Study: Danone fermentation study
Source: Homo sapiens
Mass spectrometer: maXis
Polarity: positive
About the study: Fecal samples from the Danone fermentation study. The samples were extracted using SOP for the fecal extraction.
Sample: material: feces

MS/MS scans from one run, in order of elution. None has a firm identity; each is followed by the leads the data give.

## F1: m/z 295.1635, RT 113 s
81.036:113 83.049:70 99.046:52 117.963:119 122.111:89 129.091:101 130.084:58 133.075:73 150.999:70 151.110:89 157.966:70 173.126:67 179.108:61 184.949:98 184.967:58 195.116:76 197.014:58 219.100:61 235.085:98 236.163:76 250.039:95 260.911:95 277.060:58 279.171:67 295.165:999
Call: Ion formula probably C15H23N2O4+. This scan alone may not settle the call.

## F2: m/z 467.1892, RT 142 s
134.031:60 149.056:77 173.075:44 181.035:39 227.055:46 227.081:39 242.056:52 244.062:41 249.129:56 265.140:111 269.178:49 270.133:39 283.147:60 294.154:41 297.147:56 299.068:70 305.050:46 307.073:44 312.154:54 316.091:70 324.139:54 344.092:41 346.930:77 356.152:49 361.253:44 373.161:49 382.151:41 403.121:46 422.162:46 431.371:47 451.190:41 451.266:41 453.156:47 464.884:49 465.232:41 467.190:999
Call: Composition C21H32NaO10+; not identified further. Another ion of the same compound would help confirm this.

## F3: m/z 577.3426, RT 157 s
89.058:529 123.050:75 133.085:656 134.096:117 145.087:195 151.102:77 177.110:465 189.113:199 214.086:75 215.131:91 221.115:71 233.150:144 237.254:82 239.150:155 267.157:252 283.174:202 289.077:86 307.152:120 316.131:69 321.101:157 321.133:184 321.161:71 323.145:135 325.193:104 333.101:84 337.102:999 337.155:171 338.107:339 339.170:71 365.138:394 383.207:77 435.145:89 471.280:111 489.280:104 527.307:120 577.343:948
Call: Ion formula probably C25H53O14+. This scan alone may not settle the call.

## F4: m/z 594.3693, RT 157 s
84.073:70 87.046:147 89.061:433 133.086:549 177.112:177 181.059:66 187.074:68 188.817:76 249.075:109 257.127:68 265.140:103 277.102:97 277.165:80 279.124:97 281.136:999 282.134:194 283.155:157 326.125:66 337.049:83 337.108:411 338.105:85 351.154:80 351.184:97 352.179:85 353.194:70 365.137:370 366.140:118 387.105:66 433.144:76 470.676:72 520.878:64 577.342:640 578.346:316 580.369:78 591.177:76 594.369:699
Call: Composition C25H56NO14+; not identified further. This scan alone may not settle the call.

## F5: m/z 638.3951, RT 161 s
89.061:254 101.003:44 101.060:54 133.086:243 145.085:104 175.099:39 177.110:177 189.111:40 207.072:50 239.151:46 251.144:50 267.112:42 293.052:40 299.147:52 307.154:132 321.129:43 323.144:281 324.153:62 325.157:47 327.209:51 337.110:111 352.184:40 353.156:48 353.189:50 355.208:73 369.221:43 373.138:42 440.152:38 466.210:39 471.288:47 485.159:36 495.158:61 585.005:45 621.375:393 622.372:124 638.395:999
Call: Ion formula probably C27H60NO15+. This scan alone may not settle the call.

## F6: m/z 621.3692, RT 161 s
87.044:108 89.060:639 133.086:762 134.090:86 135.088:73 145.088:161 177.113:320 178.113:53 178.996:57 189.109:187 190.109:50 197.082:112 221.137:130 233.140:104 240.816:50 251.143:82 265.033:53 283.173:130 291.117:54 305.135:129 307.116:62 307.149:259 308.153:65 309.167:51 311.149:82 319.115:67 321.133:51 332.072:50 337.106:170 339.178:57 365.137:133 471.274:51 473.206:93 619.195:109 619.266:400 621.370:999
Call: [M+H]+ of C27H56O15; best candidate, uncertain: OCCOCCOCCOCCOCCOCCOCCOCCOCCOCCOCCOCOCCOCCO. This scan alone may not settle the call. (p = 0.62).
Peaks: 621.370 precursor; 339.178 C18H27O6+; 321.133 C17H21O6+; 319.115 C17H19O6+; 311.149 C16H23O6+; 307.149 C24H19+; 307.116 C16H19O6+; 265.033 C12H9O7+; 251.143 C18H19O+; 197.082 C10H13O4+; 177.113 C8H17O4+; 133.086 C6H13O3+; 89.060 C4H9O2+; 87.044 C4H7O2+
Ranked candidates for C27H56O15 [M+H]+: 62% OCCOCCOCCOCCOCCOCCOCCOCCOCCOCCOCCOCOCCOCCO; 38% none of these

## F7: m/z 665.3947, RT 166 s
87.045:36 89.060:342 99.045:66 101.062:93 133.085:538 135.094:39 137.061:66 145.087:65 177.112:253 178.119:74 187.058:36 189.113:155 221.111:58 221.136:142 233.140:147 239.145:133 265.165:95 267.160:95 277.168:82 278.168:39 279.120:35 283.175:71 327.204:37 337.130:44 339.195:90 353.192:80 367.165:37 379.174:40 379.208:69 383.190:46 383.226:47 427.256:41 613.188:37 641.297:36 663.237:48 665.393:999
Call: Ion formula probably C29H61O16+. Another ion of the same compound would help confirm this. (p = 0.67).
Peaks: 665.393 precursor; 383.226 C17H35O9+; 339.195 C22H27O3+; 283.175 C12H27O7+; 267.160 C15H23O4+; 265.165 C12H25O6+; 177.112 C8H17O4+; 133.085 C6H13O3+; 89.060 C4H9O2+; 87.045 C4H7O2+

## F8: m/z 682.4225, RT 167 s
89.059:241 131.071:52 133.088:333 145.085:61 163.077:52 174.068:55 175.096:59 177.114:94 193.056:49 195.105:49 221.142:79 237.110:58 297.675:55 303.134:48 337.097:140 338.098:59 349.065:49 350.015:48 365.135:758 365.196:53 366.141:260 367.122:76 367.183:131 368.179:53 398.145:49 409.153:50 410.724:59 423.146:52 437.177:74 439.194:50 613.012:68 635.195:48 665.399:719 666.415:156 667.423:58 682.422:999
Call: Ion formula probably C29H64NO16+. This scan alone may not settle the call.

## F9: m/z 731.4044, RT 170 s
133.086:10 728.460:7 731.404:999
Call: C31H64NaO17+; most likely C31H64O17 as [M+Na]+. No structure assigned. Another ion of the same compound would help confirm this. (p = 0.76).
Peaks: 731.404 precursor; 133.086 C6H13O3+

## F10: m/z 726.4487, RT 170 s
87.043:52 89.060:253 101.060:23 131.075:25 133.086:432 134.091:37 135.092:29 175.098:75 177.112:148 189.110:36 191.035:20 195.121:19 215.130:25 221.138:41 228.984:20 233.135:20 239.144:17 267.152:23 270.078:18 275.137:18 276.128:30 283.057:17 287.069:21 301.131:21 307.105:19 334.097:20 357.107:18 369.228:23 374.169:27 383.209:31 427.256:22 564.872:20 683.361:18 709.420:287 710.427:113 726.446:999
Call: C31H68NO17+; most likely C31H64O17 as [M+NH4]+. No structure assigned. (p = 0.78).
Peaks: 726.446 precursor; 709.420 C31H65O17+ (loss of NH3); 369.228 C20H33O6+; 334.097 C9H20NO12+; 287.069 C19H11O3+; 221.138 C10H21O5+; 191.035 C10H7O4+; 177.112 C8H17O4+; 133.086 C6H13O3+; 101.060 C5H9O2+; 89.060 C4H9O2+; 87.043 C4H7O2+
Ranked candidates for C31H64O17 [M+NH4]+: 10% OCCOCCOCCOCCOCCOCCOCCOCC(O)COCCOCCOCCOCCOCCOCCOCCO (in silico); 90% none of these

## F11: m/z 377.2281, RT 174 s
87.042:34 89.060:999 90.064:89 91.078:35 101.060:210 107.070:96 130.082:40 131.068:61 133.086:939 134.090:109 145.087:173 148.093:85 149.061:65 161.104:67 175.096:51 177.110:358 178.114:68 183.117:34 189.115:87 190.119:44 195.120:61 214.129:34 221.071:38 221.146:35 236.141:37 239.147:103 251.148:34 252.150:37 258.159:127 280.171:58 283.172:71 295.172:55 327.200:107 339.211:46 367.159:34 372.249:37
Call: Fragments with one fitting formula: 133.086 C6H13O3+, 107.070 C4H11O3+, 101.060 C5H9O2+, 89.060 C4H9O2+. Formula: undetermined. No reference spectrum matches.

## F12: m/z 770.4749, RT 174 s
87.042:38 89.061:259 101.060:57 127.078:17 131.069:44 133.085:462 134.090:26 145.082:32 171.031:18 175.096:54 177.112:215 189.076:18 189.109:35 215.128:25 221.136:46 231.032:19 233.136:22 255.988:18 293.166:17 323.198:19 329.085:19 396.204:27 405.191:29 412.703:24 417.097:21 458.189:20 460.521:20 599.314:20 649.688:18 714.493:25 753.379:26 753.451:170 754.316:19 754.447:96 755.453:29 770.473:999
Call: Ion formula probably C33H72NO18+. (p = 0.58).
Peaks: 770.473 precursor; 753.451 C33H69O18+ (loss of NH3); 405.191 C22H29O7+; 329.085 C14H17O9+; 215.128 C11H19O4+; 177.112 C8H17O4+; 175.096 C8H15O4+; 133.085 C6H13O3+; 101.060 C5H9O2+; 89.061 C4H9O2+

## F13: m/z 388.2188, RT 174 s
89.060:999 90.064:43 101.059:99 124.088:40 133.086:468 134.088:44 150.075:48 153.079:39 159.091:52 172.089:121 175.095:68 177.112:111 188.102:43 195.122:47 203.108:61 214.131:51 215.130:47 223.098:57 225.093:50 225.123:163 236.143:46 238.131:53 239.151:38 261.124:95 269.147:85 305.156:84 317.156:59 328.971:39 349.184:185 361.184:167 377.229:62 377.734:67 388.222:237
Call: Fragments with one fitting formula: 159.091 C10H11N2+, 133.086 C6H13O3+, 89.060 C4H9O2+. Formula: undetermined. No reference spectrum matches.

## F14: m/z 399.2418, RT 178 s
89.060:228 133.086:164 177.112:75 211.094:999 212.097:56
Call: Fragments with one fitting formula: 133.086 C6H13O3+, 89.060 C4H9O2+. Formula: undetermined. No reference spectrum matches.

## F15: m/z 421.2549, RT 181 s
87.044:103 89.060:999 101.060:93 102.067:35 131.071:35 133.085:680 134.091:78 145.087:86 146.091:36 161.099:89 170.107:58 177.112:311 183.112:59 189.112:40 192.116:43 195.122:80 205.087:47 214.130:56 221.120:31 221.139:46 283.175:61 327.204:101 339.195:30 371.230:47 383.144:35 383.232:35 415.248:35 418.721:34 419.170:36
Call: Fragments with one fitting formula: 101.060 C5H9O2+, 89.060 C4H9O2+, 87.044 C4H7O2+. Formula: undetermined. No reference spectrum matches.

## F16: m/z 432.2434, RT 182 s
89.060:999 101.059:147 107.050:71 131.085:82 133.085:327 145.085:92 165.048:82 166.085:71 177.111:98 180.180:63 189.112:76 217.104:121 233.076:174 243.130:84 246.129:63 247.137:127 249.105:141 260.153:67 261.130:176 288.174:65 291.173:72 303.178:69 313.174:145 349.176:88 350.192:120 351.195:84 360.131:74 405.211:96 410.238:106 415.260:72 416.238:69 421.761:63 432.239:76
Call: Fragments with one fitting formula: 131.085 C10H11+, 107.050 C7H7O+, 89.060 C4H9O2+. Formula: undetermined. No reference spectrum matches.
